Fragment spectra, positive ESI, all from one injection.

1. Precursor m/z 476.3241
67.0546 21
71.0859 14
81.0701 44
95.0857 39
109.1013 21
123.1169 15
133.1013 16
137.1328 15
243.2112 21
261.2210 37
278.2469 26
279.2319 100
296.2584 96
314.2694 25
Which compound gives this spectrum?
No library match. Formula candidates: C24H46NO8+, score 0.10. Fragments with one fitting formula: 109.1013 C8H13+, 95.0857 C7H11+, 81.0701 C6H9+. RT 524 s.

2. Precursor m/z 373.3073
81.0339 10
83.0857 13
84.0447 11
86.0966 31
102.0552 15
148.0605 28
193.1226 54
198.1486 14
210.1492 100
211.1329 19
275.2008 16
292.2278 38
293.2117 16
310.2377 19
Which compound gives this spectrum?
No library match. Formula candidates: C20H41N2O4+, score 0.10. Fragments with one fitting formula: 102.0552 C4H8NO2+, 86.0966 C5H12N+, 83.0857 C6H11+. Possible markers: 86.0966 (leucine or isoleucine immonium). RT 527 s.

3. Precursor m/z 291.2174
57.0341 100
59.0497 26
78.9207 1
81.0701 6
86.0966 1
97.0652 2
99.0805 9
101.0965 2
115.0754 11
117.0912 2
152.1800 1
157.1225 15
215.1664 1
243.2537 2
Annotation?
[M+H]+ of C15H30O5; a weak lead is C=CCOCC(C)OCC(C)OCC(C)OCC(C)O or something close to it. RT 533 s.
Possible structures for C15H30O5 [M+H]+ (probability): C=CCOCC(C)OCC(C)OCC(C)OCC(C)O: 0.40 | 2-[2-[2-(2-prop-2-enoxypropoxy)propoxy]propoxy]propan-1-ol, C=CCOC(C)COC(C)COC(C)COC(C)CO: 0.18 | not listed: 0.42

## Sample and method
Source given for the study: 818|Bacteroides thetaiotaomicron
Acquired on: Q Exactive
Sample: medium: PSB; time: 72 h; method: C18 reverse phase, positive mode, Q Exactive; treatment: Buns extract; extract: C18 SPE, methanol-water (1:1)
Dataset: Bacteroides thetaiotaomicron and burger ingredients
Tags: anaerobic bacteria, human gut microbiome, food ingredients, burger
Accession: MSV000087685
